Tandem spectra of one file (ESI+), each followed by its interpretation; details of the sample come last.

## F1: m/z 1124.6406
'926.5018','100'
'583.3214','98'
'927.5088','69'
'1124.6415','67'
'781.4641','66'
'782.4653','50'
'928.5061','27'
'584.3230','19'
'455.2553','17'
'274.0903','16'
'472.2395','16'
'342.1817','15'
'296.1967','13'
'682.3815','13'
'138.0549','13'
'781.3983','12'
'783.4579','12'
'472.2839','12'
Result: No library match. Formula: undetermined. By mass alone: 138.0549 C7H8NO2+. Retention time: 5.0 min.

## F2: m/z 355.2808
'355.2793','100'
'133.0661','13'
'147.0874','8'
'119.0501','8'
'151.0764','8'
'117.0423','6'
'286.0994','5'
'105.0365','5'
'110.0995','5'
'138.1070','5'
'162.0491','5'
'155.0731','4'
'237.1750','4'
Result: Tentative composition C19H40NaO4+. Another ion of the same compound would help confirm this. Retention time: 9.3 min.

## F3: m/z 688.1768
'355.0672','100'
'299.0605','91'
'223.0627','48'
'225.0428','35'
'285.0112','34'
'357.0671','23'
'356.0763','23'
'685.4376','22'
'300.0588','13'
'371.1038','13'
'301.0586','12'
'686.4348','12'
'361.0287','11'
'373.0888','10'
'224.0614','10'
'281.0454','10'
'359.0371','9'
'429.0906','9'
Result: Reads as siloxane background ion. Retention time: 11.6 min.

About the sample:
MS platform: maXis
This injection: method: C18 reversed phase, ESI positive, maXis Q-TOF; run type: blank
Title: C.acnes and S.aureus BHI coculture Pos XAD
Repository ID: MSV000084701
